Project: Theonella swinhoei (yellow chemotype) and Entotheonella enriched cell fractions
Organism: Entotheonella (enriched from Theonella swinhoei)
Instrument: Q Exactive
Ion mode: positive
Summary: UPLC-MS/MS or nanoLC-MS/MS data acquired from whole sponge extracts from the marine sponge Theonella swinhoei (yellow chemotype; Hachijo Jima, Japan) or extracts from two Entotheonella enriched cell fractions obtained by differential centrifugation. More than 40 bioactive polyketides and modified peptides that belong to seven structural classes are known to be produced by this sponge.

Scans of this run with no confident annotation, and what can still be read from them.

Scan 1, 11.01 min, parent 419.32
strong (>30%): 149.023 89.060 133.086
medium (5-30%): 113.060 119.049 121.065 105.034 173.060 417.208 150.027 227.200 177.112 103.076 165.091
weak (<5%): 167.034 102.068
By mass alone: 121.065 C8H9O+, 113.060 C6H9O2+, 103.076 C5H11O2+, 89.060 C4H9O2+.

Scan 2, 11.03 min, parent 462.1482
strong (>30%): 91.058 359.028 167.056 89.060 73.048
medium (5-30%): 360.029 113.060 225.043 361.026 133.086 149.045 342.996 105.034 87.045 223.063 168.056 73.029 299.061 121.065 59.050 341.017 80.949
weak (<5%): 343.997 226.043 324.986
Reads as siloxane background ion.

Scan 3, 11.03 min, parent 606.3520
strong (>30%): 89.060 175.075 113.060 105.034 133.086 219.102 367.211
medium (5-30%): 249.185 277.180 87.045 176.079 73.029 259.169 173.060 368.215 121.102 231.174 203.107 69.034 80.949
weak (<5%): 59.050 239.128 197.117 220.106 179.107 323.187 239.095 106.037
By mass alone: 121.102 C9H13+, 113.060 C6H9O2+, 89.060 C4H9O2+, 87.045 C4H7O2+, 73.029 C3H5O2+, 69.034 C4H5O+.

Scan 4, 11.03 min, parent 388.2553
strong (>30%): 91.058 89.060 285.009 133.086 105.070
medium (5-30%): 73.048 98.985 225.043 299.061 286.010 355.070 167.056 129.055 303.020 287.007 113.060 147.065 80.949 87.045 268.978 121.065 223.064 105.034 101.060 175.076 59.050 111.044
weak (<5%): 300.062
By mass alone: 129.055 C6H9O3+, 121.065 C8H9O+, 113.060 C6H9O2+, 111.044 C6H7O2+, 105.070 C8H9+, 101.060 C5H9O2+, 89.060 C4H9O2+, 87.045 C4H7O2+, 59.050 C3H7O+.

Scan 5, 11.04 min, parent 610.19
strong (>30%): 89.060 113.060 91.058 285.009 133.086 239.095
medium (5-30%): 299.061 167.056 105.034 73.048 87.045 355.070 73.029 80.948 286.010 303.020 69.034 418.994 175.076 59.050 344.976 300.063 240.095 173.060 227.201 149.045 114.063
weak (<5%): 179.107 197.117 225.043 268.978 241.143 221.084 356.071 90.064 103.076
By mass alone: 149.045 C5H9O5+, 113.060 C6H9O2+, 89.060 C4H9O2+, 87.045 C4H7O2+, 73.029 C3H5O2+, 69.034 C4H5O+, 59.050 C3H7O+.

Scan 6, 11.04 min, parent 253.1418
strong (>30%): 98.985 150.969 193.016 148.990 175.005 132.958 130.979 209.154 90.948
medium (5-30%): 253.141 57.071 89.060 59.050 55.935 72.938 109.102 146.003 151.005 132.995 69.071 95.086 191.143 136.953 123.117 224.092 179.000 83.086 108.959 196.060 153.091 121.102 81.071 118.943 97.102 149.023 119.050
By mass alone: 123.117 C9H15+, 109.102 C8H13+, 97.102 C7H13+, 95.086 C7H11+, 89.060 C4H9O2+, 83.086 C6H11+, 81.071 C6H9+, 69.071 C5H9+, 59.050 C3H7O+.

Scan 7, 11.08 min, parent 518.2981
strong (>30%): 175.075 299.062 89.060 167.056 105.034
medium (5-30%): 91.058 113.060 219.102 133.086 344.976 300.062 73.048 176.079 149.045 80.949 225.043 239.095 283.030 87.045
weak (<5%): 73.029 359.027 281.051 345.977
By mass alone: 149.045 C5H9O5+, 113.060 C6H9O2+, 89.060 C4H9O2+, 87.045 C4H7O2+.

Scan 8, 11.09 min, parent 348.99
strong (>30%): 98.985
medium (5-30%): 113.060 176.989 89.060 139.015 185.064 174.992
By mass alone: 113.060 C6H9O2+, 89.060 C4H9O2+.

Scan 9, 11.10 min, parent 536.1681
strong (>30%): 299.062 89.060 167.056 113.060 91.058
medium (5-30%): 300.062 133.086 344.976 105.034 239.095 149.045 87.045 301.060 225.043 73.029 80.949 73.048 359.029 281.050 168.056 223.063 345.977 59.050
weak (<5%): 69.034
Reads as siloxane background ion. A better scan would help confirm this.

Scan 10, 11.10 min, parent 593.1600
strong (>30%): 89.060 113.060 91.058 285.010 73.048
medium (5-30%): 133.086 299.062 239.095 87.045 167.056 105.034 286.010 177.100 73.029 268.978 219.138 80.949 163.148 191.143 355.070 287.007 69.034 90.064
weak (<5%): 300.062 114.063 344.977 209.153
By mass alone: 113.060 C6H9O2+, 89.060 C4H9O2+, 87.045 C4H7O2+, 73.029 C3H5O2+, 69.034 C4H5O+.

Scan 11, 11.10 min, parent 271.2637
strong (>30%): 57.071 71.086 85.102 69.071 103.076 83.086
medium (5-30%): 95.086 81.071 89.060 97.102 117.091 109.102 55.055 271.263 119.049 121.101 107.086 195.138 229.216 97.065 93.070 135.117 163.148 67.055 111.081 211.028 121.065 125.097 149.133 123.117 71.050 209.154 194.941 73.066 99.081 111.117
By mass alone: 117.091 C6H13O2+, 111.117 C8H15+, 103.076 C5H11O2+, 99.081 C6H11O+, 97.102 C7H13+, 89.060 C4H9O2+, 85.102 C6H13+, 83.086 C6H11+, 73.066 C4H9O+, 71.086 C5H11+, 71.050 C4H7O+, 69.071 C5H9+, 67.055 C5H7+.

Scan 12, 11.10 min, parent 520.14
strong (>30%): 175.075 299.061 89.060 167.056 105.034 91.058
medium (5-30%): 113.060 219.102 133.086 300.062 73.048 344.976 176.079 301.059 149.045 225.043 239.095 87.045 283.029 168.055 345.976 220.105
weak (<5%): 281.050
By mass alone: 149.045 C5H9O5+, 113.060 C6H9O2+, 89.060 C4H9O2+, 87.045 C4H7O2+.

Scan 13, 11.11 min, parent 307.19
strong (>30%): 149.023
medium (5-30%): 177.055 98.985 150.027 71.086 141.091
By mass alone: 71.086 C5H11+.

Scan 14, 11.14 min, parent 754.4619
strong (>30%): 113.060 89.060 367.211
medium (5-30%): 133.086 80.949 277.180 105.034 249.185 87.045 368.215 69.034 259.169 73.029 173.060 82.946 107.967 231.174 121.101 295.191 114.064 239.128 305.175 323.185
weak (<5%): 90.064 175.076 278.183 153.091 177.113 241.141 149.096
By mass alone: 121.101 C9H13+, 113.060 C6H9O2+, 89.060 C4H9O2+, 87.045 C4H7O2+, 73.029 C3H5O2+, 69.034 C4H5O+.

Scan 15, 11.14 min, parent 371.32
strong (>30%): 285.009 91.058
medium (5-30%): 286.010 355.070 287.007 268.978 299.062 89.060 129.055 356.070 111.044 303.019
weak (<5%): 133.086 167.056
Reads as siloxane background ion.

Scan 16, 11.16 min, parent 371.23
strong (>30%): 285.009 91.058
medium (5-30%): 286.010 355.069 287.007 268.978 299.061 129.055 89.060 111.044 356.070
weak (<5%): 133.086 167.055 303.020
Reads as siloxane background ion.
